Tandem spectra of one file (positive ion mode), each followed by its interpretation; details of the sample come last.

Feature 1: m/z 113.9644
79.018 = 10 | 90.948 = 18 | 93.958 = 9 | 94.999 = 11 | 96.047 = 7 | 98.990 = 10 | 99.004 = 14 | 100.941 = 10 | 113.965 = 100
Likely iron adduct ion: FeC2H4NO+. A better scan would help confirm this. RT 8.4 min.

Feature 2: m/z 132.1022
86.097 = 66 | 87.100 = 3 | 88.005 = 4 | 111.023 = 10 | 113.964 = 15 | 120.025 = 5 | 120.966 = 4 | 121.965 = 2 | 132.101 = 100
Tentatively Leucine, CC(C)CC(N)C(=O)O or a related isomer (C6H13NO2, [M+H]+). Likely class: Carboxylic acids and derivatives. A better scan would help confirm this. RT 8.4 min.
Peak formulas, by exact mass: 86.097: C5H12N+ loss of CH2O2 | 132.101: C6H14NO2+ precursor
Chance of each structure for C6H13NO2 [M+H]+: Leucine, CC(C)CC(N)C(=O)O, p=52% | Isoleucine, CCC(C)C(N)C(=O)O, p=6% | something else, p=42%

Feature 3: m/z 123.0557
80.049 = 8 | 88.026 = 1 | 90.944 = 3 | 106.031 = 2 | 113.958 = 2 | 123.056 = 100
Tentatively Nicotinamide, NC(=O)c1cccnc1 (C6H6N2O, [M+H]+). RT 8.5 min.

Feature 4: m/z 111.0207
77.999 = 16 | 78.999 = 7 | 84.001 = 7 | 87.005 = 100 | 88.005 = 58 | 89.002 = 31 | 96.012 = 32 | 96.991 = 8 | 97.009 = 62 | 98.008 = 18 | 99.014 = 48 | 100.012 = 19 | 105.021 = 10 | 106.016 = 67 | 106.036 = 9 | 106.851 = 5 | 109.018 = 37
Ion formula probably C2H8O3P+. A better scan would help confirm this. Some main peaks are unassigned, so the spectrum may be mixed. RT 8.7 min.

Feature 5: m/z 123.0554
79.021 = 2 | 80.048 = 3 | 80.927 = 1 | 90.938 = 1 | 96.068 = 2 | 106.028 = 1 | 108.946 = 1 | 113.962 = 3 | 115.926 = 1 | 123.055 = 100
Tentatively Nicotinamide, NC(=O)c1cccnc1 (C6H6N2O, [M+H]+). RT 8.8 min.

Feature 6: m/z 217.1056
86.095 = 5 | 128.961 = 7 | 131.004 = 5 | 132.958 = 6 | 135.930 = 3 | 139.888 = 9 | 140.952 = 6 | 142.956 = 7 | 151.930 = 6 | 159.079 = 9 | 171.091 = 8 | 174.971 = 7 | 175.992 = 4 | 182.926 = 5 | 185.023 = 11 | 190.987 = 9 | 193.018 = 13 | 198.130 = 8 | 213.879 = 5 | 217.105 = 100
Likely inorganic or metal-containing ion. A better scan would help confirm this. RT 8.9 min.

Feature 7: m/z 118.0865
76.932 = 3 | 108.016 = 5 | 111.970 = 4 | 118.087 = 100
Ion formula probably C5H12NO2+. RT 8.9 min.

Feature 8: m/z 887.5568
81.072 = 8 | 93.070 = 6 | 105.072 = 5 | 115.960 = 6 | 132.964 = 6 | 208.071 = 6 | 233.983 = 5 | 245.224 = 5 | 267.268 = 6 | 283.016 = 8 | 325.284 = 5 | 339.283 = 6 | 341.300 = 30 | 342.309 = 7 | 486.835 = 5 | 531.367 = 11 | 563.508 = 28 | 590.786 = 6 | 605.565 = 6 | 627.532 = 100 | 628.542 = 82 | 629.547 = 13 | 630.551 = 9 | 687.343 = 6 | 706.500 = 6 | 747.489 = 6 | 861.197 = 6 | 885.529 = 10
Probably PI 38:4, C47H83O13P, as [M+H]+. A better scan would help confirm this. RT 9.0 min.
Peak formulas, by exact mass: 93.070: C7H9+ | 245.224: C18H29+ | 267.268: C18H35O+ | 283.016: C15H8O4P+ | 627.532: C41H71O4+ | 628.542: C41H72O4+• | 687.343: C34H56O12P+

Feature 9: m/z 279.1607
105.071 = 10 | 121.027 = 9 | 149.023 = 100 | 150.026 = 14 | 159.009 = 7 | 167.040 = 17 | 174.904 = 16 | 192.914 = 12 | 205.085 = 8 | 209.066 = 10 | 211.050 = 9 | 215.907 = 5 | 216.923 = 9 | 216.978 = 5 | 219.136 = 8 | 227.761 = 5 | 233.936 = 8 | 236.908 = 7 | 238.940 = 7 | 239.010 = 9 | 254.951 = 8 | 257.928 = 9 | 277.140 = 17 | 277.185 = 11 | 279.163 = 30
Ion formula C16H23O4+; adduct and structure open. A better scan would help confirm this. RT 9.0 min.

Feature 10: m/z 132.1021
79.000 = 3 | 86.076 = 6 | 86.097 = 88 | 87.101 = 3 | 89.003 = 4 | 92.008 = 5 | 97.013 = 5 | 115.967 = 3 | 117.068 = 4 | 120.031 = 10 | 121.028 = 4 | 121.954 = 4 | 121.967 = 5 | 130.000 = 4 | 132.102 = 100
C6H14NO2+; most likely C6H13NO2 as [M+H]+. No structure assigned. Likely class: Carboxylic acids and derivatives. A better scan would help confirm this. RT 9.0 min.
Peak formulas, by exact mass: 86.097: C5H12N+ loss of CH2O2 | 132.102: C6H14NO2+ precursor
Chance of each structure for C6H13NO2 [M+H]+: Leucine, CC(C)CC(N)C(=O)O, p=47% | Isoleucine, CCC(C)C(N)C(=O)O, p=6% | something else, p=47%

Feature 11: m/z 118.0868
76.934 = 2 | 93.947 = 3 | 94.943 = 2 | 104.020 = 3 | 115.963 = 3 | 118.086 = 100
Ion formula probably C5H12NO2+. RT 9.5 min.

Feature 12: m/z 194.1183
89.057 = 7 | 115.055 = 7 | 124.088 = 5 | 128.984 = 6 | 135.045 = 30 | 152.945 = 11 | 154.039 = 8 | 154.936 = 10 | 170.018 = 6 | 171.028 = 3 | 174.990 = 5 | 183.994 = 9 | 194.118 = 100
Ion formula probably C11H16NO2+. A better scan would help confirm this. RT 9.5 min.

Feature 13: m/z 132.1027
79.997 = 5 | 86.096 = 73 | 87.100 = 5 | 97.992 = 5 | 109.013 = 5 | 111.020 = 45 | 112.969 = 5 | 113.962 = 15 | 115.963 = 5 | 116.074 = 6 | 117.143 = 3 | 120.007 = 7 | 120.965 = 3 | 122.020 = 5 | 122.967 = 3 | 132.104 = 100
Mass differences fit CH2O2 to 86.096. RT 9.6 min.

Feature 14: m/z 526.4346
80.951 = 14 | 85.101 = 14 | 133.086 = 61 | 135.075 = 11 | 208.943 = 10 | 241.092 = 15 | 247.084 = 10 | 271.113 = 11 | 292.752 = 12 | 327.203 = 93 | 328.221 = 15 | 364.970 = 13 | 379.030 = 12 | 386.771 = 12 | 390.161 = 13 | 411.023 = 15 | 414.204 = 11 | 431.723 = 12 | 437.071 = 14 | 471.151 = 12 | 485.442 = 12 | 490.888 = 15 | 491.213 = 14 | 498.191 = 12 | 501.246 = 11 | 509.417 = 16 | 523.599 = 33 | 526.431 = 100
Unknown. RT 9.9 min.

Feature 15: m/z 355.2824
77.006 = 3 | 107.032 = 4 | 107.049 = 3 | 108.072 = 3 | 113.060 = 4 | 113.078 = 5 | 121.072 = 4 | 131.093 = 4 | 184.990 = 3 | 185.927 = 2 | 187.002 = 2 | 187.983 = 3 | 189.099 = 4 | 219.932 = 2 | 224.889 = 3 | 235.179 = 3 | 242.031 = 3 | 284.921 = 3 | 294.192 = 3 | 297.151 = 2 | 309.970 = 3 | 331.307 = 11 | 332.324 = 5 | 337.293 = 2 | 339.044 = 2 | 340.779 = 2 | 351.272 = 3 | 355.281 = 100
Ion formula probably C21H39O4+. A better scan would help confirm this. RT 9.9 min.

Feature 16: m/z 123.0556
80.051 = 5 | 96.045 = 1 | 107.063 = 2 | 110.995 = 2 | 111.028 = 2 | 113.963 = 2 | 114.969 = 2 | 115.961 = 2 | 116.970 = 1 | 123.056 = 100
Ion formula probably C6H7N2O+. RT 10.0 min.

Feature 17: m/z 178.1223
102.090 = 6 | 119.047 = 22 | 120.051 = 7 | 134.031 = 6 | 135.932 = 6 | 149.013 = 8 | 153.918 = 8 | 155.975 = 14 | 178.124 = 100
Ion formula probably C11H16NO+. RT 10.0 min.

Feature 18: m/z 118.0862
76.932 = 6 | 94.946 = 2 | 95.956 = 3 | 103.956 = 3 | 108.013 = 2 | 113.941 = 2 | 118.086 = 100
Ion formula probably C5H12NO2+. RT 10.0 min.

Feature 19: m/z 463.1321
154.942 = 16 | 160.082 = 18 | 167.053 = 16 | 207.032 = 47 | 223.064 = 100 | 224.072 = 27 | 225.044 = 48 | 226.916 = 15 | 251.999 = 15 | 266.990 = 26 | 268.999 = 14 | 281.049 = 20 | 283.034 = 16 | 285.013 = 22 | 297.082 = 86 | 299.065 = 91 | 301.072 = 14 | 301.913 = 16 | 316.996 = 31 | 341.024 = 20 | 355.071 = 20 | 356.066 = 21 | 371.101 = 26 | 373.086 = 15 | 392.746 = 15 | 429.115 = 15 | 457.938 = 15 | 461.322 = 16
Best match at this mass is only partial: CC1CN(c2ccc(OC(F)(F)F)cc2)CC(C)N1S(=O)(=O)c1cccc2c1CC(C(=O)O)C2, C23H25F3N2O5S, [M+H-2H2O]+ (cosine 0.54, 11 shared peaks). RT 10.1 min.

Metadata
Instrument: maXis
This injection: run type: blank
Dataset: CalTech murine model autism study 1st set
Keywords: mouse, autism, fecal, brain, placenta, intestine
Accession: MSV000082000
